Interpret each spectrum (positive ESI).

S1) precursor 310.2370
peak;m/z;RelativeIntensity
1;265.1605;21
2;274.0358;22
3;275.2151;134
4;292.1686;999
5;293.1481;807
Composition C18H32NO3+; not identified further. A better scan would help confirm this. Some main peaks are unassigned, so the spectrum may be mixed. RT 7.2 min.

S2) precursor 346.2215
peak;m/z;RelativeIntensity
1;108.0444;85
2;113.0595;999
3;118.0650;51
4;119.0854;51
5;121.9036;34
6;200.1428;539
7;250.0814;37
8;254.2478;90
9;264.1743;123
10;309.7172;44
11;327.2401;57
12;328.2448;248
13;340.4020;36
Small ions: 119.0854 C9H11+, 118.0650 C8H8N+, 113.0595 C6H9O2+, 108.0444 C6H6NO+. Tentative formulas, best first: C17H32NO6+ 0.52. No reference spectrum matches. RT 7.3 min.

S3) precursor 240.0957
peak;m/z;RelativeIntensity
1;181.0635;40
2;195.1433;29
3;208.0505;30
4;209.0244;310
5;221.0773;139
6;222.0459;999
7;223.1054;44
Tentative composition C13H17ClNO+. The selected precursor is its M+2 isotope peak. RT 7.4 min.

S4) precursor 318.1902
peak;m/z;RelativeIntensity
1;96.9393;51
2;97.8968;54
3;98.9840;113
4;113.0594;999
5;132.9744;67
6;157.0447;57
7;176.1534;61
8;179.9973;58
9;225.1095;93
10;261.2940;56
Tentative composition C15H28NO6+. A better scan would help confirm this. Estimated probability 0.69. RT 7.4 min.

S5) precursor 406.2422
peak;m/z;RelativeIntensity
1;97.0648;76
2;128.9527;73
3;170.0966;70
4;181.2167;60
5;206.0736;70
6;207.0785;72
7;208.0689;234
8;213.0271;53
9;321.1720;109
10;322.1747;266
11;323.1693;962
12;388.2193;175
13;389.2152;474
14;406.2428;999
Mass differences fit NH3 to 389.2152. Small ions: 170.0966 C12H12N+, 97.0648 C6H9O+. No formula scored well. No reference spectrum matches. RT 7.6 min.

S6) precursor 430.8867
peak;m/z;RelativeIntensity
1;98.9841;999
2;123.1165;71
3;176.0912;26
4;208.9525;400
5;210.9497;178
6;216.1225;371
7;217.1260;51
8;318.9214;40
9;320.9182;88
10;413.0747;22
Likely inorganic or metal-containing ion. Estimated probability 0.80. RT 7.7 min.

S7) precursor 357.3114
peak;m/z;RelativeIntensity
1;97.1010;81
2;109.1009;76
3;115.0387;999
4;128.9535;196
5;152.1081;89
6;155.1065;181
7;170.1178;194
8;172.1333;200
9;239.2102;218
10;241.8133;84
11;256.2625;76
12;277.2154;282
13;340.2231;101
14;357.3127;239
Small ions: 172.1333 C9H18NO2+, 170.1178 C9H16NO2+, 155.1065 C9H15O2+, 115.0387 C5H7O3+, 109.1009 C8H13+, 97.1010 C7H13+. No formula scored well. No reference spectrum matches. RT 7.8 min.

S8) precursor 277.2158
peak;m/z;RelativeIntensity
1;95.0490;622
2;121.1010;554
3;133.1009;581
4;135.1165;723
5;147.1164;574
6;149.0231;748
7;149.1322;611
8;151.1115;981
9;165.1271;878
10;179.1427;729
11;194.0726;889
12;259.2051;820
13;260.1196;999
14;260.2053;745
Mass differences fit H2O to 259.2051. Small ions: 165.1271 C11H17O+, 151.1115 C10H15O+, 149.1322 C11H17+, 147.1164 C11H15+, 135.1165 C10H15+, 133.1009 C10H13+, 121.1010 C9H13+, 95.0490 C6H7O+. No formula scored well. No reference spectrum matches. RT 7.8 min.

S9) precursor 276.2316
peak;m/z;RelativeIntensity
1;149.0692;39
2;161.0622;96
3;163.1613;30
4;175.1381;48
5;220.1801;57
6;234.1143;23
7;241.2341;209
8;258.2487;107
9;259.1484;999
Composition C18H30NO+; not identified further. A better scan would help confirm this. Some main peaks are unassigned, so the spectrum may be mixed. RT 7.9 min.

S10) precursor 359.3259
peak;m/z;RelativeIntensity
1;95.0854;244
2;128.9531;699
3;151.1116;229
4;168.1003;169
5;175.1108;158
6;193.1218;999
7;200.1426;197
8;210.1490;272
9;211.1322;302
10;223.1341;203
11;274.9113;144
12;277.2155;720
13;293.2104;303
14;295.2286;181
Small ions: 151.1116 C10H15O+, 95.0854 C7H11+. No formula scored well. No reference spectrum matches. RT 8.0 min.

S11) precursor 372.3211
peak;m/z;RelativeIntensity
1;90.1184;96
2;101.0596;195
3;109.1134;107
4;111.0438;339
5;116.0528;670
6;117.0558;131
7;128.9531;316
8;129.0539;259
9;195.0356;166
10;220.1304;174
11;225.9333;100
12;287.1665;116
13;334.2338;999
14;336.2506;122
Small ions: 111.0438 C6H7O2+, 101.0596 C5H9O2+. No formula scored well. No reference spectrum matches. RT 8.1 min.

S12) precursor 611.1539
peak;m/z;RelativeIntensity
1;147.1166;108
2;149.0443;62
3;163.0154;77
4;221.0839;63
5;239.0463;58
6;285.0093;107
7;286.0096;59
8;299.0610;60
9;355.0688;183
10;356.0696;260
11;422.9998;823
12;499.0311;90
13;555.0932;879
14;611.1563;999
Mass differences fit C4H8 to 555.0932. Small ions: 147.1166 C11H15+. No formula scored well. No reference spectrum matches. RT 8.3 min.

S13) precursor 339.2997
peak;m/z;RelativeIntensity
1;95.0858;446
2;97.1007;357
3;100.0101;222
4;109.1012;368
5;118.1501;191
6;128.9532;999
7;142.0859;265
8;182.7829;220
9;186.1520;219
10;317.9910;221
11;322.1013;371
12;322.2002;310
Tentative composition C20H39N2O2+. A better scan would help confirm this. RT 8.6 min.

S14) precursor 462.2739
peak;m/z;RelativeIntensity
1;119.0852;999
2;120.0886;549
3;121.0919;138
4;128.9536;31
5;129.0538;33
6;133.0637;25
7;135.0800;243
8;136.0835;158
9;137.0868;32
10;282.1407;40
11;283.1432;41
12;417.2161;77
Tentative formulas, best first: C28H36N3O3+ 0.60. The first would be C28H35N3O3 as [M+H]+. If C28H36N3O3+: fragment formulas: 417.2161 C26H29N2O3+, 283.1432 C17H19N2O2+, 135.0800 C9H11O+, 119.0852 C9H11+. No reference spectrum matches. RT 8.7 min.

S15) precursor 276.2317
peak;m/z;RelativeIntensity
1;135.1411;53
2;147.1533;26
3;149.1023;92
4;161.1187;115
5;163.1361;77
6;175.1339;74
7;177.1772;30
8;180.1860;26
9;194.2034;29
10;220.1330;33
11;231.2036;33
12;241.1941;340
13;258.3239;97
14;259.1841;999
Mass differences fit H2O + NH3 to 241.1941. Composition C18H30NO+; not identified further. A better scan would help confirm this. Some main peaks are unassigned, so the spectrum may be mixed. RT 8.8 min.

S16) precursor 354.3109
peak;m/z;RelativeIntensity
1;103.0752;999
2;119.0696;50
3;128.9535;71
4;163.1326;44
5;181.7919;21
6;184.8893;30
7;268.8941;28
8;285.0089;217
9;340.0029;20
Likely siloxane background ion. A better scan would help confirm this. Estimated probability 0.93. RT 8.8 min.

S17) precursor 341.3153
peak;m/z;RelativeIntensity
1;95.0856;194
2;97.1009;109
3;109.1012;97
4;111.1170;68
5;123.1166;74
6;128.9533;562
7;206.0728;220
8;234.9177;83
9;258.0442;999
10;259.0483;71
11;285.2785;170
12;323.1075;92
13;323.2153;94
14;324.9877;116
Small ions: 123.1166 C9H15+, 111.1170 C8H15+, 109.1012 C8H13+, 97.1009 C7H13+, 95.0856 C7H11+. No formula scored well. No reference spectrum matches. RT 8.9 min.

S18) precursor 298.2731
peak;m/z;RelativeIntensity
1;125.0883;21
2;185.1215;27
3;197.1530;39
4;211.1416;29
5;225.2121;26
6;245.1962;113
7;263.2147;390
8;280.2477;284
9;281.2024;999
Tentative composition C18H36NO2+. A better scan would help confirm this. Some main peaks are unassigned, so the spectrum may be mixed. RT 9.6 min.

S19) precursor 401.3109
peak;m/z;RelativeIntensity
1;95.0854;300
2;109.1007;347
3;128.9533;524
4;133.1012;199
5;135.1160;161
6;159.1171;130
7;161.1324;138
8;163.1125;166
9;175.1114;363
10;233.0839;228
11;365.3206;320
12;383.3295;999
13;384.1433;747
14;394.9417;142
Small ions: 161.1324 C12H17+, 159.1171 C12H15+, 135.1160 C10H15+, 133.1012 C10H13+, 109.1007 C8H13+, 95.0854 C7H11+. No formula scored well. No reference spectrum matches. RT 9.9 min.

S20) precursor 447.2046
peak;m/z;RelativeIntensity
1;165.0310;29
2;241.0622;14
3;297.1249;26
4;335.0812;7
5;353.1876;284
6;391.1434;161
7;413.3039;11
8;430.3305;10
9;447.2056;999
Mass differences fit C4H8 to 391.1434. Tentative formulas, best first: C21H37O6P2+ 0.27. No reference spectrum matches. RT 9.9 min.

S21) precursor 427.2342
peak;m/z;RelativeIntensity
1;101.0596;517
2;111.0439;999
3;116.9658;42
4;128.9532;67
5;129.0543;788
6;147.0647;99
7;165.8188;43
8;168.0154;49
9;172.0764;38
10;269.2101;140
Small ions: 129.0543 C6H9O3+, 111.0439 C6H7O2+, 101.0596 C5H9O2+. Tentative formulas, best first: C19H41O6P2+ 0.14. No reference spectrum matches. RT 10.2 min.

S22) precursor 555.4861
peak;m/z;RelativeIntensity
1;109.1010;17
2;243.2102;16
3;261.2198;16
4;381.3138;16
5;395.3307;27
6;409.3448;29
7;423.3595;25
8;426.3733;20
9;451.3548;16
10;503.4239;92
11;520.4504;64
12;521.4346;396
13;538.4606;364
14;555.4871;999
Mass differences fit NH3 to 538.4606, H2O + NH3 to 520.4504. Tentative composition C36H63N2O2+. A better scan would help confirm this. RT 10.3 min.

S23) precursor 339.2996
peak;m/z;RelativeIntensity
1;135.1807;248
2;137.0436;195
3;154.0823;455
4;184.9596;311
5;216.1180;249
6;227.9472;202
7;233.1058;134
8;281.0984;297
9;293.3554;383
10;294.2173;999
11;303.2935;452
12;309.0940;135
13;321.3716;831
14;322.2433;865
Composition C20H39N2O2+; not identified further. A better scan would help confirm this. Some main peaks are unassigned, so the spectrum may be mixed. RT 10.6 min.

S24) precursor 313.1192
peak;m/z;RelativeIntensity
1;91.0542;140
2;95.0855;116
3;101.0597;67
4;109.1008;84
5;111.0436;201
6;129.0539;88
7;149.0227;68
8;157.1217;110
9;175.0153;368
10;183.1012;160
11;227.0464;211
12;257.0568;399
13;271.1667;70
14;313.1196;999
Mass differences fit C4H8 to 257.0568. Small ions: 109.1008 C8H13+, 101.0597 C5H9O2+, 95.0855 C7H11+, 91.0542 C7H7+. No formula scored well. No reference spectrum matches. RT 10.6 min.

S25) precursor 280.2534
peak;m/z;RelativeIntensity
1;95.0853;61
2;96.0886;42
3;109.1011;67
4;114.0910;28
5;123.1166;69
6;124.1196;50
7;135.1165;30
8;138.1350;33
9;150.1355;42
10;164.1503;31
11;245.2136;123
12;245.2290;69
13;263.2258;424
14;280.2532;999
No formula scored well. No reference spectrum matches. RT 10.7 min.

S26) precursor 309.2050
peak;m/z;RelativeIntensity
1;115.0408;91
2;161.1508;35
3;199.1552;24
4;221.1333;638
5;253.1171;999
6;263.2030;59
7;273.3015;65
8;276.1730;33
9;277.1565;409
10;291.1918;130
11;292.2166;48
Composition C18H29O4+; not identified further. A better scan would help confirm this. Some main peaks are unassigned, so the spectrum may be mixed. RT 10.8 min.

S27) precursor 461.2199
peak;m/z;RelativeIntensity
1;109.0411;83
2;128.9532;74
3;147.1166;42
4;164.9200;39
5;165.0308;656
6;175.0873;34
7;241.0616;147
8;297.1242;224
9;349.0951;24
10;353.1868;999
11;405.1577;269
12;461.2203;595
Mass differences fit C4H8 to 405.1577. Tentative formulas, best first: C22H39O6P2+ 0.61. The first would be C22H38O6P2 as [M+H]+. If C22H39O6P2+: main product ions: 405.1577 C18H31O6P2+, 147.1166 C11H15+. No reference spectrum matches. RT 10.9 min.

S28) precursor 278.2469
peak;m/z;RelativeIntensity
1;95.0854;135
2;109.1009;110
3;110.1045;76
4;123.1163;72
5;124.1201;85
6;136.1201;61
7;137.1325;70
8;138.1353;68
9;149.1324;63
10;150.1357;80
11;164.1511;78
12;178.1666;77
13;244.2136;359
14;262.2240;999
Composition C18H32NO+; not identified further. A better scan would help confirm this. Some main peaks are unassigned, so the spectrum may be mixed. RT 11.0 min.

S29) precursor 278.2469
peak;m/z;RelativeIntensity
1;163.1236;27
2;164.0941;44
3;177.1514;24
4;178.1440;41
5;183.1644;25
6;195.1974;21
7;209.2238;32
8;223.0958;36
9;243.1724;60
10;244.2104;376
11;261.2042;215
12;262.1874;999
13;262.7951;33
Composition C18H32NO+; not identified further. A better scan would help confirm this. Some main peaks are unassigned, so the spectrum may be mixed. RT 11.0 min.

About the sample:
Source: Mus musculus
Mass spectrometer: LTQ Orbitrap Velos
Method: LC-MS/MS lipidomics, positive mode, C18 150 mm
Material: brain cortex
Time: 2 days
Treatment: wild-type West Nile virus
Strain: C57BL/6J
Extract: MPLEx chloroform/methanol, lipid phase
Study: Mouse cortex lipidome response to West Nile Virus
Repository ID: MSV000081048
